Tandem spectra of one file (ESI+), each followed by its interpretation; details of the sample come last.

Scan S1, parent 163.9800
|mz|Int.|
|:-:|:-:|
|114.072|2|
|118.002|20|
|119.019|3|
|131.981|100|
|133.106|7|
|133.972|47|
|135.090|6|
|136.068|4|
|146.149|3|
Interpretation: Likely inorganic or metal-containing ion. This scan alone may not settle the call. Retention time: 9.3 min.

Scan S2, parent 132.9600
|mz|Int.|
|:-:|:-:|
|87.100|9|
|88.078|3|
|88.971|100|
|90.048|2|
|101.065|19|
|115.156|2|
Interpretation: Likely inorganic or metal-containing ion. This scan alone may not settle the call. Retention time: 9.3 min.

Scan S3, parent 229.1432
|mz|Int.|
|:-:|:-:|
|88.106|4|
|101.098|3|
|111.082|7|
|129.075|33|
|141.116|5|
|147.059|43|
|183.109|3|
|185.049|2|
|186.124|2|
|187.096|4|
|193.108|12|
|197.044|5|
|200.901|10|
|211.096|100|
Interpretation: Composition C12H21O4+; not identified further. This scan alone may not settle the call. Much of the strong signal is not assigned to this ion. Retention time: 9.3 min.

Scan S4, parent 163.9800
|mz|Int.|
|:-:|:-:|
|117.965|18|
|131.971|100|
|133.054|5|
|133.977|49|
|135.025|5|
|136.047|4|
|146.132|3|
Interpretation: Likely inorganic or metal-containing ion. This scan alone may not settle the call. Retention time: 9.3 min.

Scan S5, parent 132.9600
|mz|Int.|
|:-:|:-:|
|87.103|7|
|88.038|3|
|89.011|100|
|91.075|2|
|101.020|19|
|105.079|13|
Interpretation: Likely inorganic or metal-containing ion. This scan alone may not settle the call. Retention time: 9.3 min.

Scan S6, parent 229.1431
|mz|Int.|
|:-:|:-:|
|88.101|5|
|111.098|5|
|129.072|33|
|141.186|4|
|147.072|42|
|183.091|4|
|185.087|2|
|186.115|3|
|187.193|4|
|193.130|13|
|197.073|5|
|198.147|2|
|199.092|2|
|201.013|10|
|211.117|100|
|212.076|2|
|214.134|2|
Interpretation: Tentative composition C12H21O4+. This scan alone may not settle the call. Much of the strong signal is not assigned to this ion. Retention time: 9.3 min.

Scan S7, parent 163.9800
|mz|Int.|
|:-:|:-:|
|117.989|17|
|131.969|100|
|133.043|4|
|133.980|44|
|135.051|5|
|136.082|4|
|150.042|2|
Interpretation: Likely inorganic or metal-containing ion. This scan alone may not settle the call. Retention time: 9.3 min.

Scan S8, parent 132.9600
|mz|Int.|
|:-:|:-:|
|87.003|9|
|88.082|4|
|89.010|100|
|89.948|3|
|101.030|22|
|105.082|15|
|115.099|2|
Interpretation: Likely inorganic or metal-containing ion. This scan alone may not settle the call. Retention time: 9.3 min.

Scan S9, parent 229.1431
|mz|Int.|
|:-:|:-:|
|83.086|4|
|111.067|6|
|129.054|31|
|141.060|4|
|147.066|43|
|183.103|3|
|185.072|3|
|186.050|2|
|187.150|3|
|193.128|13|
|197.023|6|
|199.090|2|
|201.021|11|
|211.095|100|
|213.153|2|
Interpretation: Composition C12H21O4+; not identified further. This scan alone may not settle the call. Much of the strong signal is not assigned to this ion. Retention time: 9.3 min.

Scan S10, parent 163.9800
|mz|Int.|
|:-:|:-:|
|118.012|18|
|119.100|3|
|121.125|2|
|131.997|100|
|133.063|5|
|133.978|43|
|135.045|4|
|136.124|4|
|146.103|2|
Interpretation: Reads as iron adduct ion (FeC6H6NO+). This scan alone may not settle the call. Retention time: 9.3 min.

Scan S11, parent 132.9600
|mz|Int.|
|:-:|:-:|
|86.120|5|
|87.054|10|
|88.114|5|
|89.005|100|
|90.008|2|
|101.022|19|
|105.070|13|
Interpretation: Likely inorganic or metal-containing ion. This scan alone may not settle the call. Retention time: 9.3 min.

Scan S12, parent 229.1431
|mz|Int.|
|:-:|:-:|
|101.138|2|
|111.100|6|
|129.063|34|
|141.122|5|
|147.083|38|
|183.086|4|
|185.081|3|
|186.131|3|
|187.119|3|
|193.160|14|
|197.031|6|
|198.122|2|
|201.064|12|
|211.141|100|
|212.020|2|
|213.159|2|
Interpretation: Tentative composition C12H21O4+. This scan alone may not settle the call. Much of the strong signal is not assigned to this ion. Retention time: 9.3 min.

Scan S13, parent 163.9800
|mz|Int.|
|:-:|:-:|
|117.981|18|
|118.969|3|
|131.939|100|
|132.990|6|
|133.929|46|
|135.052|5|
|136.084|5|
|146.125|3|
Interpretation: Likely inorganic or metal-containing ion. Retention time: 9.3 min.

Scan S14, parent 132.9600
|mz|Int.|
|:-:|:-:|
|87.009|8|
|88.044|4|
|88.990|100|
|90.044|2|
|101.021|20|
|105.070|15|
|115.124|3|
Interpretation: Likely inorganic or metal-containing ion. This scan alone may not settle the call. Retention time: 9.3 min.

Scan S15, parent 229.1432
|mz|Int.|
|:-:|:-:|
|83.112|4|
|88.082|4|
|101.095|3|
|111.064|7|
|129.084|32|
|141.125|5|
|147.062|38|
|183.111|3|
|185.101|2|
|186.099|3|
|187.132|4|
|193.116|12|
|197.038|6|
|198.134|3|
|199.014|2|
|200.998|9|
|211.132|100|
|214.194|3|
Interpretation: Likely formula C12H20O4 ([M+H]+, ion C12H21O4+). Retention time: 9.3 min.
Peak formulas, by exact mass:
  187.132 C10H19O3+ (loss of C2H2O)
  211.132 C12H19O3+ (loss of H2O)

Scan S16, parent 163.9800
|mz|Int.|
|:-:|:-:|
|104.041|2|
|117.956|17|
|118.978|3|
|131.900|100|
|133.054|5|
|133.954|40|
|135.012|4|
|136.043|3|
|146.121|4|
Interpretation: Likely inorganic or metal-containing ion. Retention time: 9.3 min.

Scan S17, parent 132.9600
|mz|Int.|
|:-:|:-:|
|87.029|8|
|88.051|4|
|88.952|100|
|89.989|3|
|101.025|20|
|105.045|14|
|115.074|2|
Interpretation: Likely inorganic or metal-containing ion. This scan alone may not settle the call. Retention time: 9.3 min.

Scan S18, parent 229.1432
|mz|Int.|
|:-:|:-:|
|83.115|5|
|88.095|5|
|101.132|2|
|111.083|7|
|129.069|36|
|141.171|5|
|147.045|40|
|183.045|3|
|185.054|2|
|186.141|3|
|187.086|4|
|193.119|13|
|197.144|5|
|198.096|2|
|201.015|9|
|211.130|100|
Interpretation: Tentative composition C12H21O4+. This scan alone may not settle the call. Retention time: 9.4 min.

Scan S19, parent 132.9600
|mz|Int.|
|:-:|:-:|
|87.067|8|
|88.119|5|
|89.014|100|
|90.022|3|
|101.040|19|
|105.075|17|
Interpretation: Likely inorganic or metal-containing ion. This scan alone may not settle the call. Retention time: 9.4 min.

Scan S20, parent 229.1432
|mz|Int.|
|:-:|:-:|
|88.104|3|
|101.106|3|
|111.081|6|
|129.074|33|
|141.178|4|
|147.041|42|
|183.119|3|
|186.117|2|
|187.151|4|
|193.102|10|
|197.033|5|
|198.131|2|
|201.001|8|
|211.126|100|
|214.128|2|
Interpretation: Tentative composition C12H21O4+. This scan alone may not settle the call. Much of the strong signal is not assigned to this ion. Retention time: 9.4 min.

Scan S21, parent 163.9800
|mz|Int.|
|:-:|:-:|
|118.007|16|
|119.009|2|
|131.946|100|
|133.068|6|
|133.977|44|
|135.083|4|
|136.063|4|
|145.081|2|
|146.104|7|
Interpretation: Reads as iron adduct ion (FeC6H6NO+). This scan alone may not settle the call. Retention time: 9.4 min.

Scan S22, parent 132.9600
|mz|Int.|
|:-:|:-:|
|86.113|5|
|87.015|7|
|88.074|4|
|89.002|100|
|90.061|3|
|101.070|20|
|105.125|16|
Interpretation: Likely inorganic or metal-containing ion. This scan alone may not settle the call. Retention time: 9.4 min.

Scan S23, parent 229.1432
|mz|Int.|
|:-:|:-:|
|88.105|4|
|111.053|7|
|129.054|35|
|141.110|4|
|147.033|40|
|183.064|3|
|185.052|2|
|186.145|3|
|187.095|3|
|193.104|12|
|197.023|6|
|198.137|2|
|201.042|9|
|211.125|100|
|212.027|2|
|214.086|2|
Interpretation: Tentative composition C12H21O4+. This scan alone may not settle the call. Much of the strong signal is not assigned to this ion. Retention time: 9.4 min.

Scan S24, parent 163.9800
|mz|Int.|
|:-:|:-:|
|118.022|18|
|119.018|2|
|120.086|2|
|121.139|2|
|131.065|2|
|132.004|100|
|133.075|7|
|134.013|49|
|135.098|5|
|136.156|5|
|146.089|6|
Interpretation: Likely inorganic or metal-containing ion. This scan alone may not settle the call. Retention time: 9.4 min.

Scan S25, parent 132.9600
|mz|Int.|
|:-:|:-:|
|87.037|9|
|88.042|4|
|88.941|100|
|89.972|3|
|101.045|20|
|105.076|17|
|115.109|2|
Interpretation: Likely inorganic or metal-containing ion. This scan alone may not settle the call. Retention time: 9.4 min.

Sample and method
Source: Homo sapiens
Mass spectrometer: LTQ Orbitrap Velos (Thermo Scientific)
Study design: Untargeted metabolomics of maternal plasma to study metabolic changes across the three trimesters of pregnancy. Runs are individual plasma samples and pooled QC injections acquired in two batches in positive mode.
Preparation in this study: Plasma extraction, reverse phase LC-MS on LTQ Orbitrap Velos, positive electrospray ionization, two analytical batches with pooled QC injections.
Material: maternal plasma
Data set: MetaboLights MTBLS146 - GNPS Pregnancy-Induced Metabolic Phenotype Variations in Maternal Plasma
Tags: Homo sapiens
